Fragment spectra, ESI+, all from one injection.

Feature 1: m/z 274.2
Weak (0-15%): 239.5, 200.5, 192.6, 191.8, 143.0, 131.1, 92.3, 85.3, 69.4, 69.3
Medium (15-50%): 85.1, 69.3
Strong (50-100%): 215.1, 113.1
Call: Best ion formula, uncertain: C13H24NO5+. A better scan would help confirm this. Retention 2.0 min.

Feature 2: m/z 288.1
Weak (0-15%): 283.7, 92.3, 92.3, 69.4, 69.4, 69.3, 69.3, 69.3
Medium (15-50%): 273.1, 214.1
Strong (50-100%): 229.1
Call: Composition C16H18NO4+; not identified further. A better scan would help confirm this. Retention 2.3 min.

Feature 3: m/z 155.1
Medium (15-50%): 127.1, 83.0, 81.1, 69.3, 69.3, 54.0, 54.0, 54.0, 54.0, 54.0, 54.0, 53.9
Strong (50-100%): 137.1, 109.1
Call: Composition C8H11O3+; not identified further. A better scan would help confirm this. Retention 3.4 min.

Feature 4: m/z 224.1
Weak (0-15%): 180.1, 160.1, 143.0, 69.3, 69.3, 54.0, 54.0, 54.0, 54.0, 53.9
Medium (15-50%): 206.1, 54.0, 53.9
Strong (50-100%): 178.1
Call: Composition C12H18NO3+; not identified further. A better scan would help confirm this. Retention 3.5 min.

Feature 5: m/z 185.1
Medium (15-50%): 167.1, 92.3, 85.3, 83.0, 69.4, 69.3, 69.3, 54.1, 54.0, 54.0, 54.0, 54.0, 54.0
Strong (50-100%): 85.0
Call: Composition C9H13O4+; not identified further. A better scan would help confirm this. Retention 4.2 min.

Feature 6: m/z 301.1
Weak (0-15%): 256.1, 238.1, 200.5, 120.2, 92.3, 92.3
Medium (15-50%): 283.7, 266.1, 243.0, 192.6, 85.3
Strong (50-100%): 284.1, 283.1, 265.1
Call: Best ion formula, uncertain: C14H17N6O2+. A better scan would help confirm this. Retention 4.3 min.

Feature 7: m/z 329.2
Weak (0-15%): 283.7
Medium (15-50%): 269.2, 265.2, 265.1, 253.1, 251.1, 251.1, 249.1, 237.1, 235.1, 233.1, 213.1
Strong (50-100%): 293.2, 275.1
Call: Composition C20H25O4+; not identified further. A better scan would help confirm this. Retention 5.5 min.

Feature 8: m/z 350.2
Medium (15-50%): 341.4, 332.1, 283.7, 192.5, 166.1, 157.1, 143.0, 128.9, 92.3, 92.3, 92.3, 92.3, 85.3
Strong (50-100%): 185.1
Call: Composition C18H28N3O4+; not identified further. A better scan would help confirm this. Retention 5.6 min.

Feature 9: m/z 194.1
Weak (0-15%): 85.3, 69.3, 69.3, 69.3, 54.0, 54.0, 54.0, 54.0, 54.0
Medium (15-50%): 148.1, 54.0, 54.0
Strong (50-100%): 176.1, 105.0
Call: Composition C10H12NO3+; not identified further. A better scan would help confirm this. Retention 5.6 min.
Ranked candidates for C10H11NO3 [M+H]+: Betamipron, O=C(O)CCNC(=O)c1ccccc1 (0.21); not listed (0.79)

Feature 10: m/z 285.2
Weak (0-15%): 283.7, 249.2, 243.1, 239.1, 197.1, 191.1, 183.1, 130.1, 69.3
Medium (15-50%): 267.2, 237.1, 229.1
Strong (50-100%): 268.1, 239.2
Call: Composition C19H25O2+; not identified further. A better scan would help confirm this. Retention 5.7 min.

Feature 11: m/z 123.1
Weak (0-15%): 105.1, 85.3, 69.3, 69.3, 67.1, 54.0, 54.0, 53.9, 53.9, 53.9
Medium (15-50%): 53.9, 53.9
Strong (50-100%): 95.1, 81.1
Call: Best ion formula, uncertain: C8H11O+. A better scan would help confirm this. Retention 5.9 min.

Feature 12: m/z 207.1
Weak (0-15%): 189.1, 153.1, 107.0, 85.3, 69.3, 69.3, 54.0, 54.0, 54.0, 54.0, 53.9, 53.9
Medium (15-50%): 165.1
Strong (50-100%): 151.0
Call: Ion C12H15O3+, likely [M+H]+ of C12H14O3; structure open. A better scan would help confirm this. Retention 6.3 min.

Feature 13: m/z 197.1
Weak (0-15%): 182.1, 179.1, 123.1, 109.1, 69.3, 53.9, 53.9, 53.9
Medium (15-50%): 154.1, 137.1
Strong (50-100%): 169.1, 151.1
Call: Ion C10H13O4+, likely [M+H]+ of C10H12O4; structure open. A better scan would help confirm this. Retention 6.4 min.
Ranked candidates for C10H12O4 [M+H]+: 2,6-dimethoxy-3,5-dimethylcyclohexa-2,5-diene-1,4-dione, COC1=C(C)C(=O)C(C)=C(OC)C1=O (0.06); Aurantiogliocladin, COC1=C(OC)C(=O)C(C)=C(C)C1=O (0.04); 4,5-dimethoxy-3,6-dimethylcyclohexa-3,5-diene-1,2-dione, COC1=C(C)C(=O)C(=O)C(C)=C1OC (0.03); not listed (0.87)

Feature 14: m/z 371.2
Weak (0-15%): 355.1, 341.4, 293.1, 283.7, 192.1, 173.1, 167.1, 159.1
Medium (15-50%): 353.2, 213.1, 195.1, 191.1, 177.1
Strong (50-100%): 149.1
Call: Best ion formula, uncertain: C18H27O8+. A better scan would help confirm this. Retention 6.5 min.

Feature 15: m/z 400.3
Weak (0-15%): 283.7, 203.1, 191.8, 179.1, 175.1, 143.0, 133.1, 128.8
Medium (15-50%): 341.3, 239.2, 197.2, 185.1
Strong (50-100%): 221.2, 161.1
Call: Composition C21H38NO6+; not identified further. Class: Fatty Acyls. A better scan would help confirm this. Retention 6.9 min.

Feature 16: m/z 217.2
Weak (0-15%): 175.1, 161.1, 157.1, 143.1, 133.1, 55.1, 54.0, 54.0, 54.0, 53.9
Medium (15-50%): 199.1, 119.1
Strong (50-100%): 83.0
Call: Best ion formula, uncertain: C15H21O+. Another ion of the same compound would help confirm this. Retention 7.0 min.

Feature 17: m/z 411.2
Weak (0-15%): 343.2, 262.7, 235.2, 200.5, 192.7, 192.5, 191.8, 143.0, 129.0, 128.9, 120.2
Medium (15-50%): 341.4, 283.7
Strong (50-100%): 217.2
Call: Ion C21H31O8+, likely [M+H]+ of C21H30O8; structure open. A better scan would help confirm this. Retention 7.0 min.
Ranked candidates for C21H30O8 [M+H]+: AR-1C4972, CC1CCC2C(C(=O)OC3OC(C(=O)O)C(O)C(O)C3O)=CC3CC(C)(C)CC132 (0.16); not listed (0.84)

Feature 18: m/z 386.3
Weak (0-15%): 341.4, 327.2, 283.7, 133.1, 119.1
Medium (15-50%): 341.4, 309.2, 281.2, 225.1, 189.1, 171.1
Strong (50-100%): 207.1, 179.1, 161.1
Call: Best ion formula, uncertain: C20H36NO6+. A better scan would help confirm this. Retention 7.1 min.

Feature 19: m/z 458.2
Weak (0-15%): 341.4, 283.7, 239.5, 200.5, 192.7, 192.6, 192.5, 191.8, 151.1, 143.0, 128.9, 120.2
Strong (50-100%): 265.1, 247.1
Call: Ion C21H32NO10+, likely [M+NH4]+ of C21H28O10; structure open. A better scan would help confirm this. Retention 7.1 min.

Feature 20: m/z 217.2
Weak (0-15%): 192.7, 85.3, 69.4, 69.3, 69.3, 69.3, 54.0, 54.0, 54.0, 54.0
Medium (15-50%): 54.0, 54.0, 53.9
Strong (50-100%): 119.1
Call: Best ion formula, uncertain: C15H21O+. Another ion of the same compound would help confirm this. Retention 7.8 min.

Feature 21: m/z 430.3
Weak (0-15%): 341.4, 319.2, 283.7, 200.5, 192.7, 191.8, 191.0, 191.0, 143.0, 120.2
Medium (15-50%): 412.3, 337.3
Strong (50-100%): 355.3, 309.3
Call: Best ion formula, uncertain: C26H40NO4+. A better scan would help confirm this. Retention 8.1 min.

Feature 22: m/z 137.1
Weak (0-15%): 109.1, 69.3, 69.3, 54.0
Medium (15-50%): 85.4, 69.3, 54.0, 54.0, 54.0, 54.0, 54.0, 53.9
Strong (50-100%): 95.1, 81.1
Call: Composition C10H17+; not identified further. A better scan would help confirm this. Retention 8.4 min.

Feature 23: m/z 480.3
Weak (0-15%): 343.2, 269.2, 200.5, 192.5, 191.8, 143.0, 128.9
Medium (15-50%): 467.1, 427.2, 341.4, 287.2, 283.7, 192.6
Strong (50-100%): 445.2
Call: Composition C22H42NO10+; not identified further. A better scan would help confirm this. Retention 8.4 min.

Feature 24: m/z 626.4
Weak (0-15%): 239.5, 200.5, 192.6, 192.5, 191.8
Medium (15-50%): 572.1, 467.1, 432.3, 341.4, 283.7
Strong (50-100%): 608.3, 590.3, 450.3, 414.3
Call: Best ion formula, uncertain: C32H52NO11+. A better scan would help confirm this. Retention 8.6 min.

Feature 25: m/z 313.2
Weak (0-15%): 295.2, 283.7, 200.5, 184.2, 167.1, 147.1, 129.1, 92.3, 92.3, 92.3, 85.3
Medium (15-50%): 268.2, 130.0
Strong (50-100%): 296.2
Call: Ion C16H29N2O4+, likely [M+H]+ of C16H28N2O4; structure open. A better scan would help confirm this. Retention 8.9 min.

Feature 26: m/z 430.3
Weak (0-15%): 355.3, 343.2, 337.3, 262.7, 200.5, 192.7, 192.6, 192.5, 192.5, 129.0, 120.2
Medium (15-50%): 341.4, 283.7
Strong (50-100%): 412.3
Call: Best ion formula, uncertain: C26H40NO4+. Another ion of the same compound would help confirm this. Retention 9.3 min.

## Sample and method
Species: Homo sapiens
Instrument: LTQ Orbitrap
Sample: treatment: blueberry (Vaccinium corymbosum) supplement; material: urine; time: 48 h; method: positive ionization, DDA, LTQ Orbitrap
Data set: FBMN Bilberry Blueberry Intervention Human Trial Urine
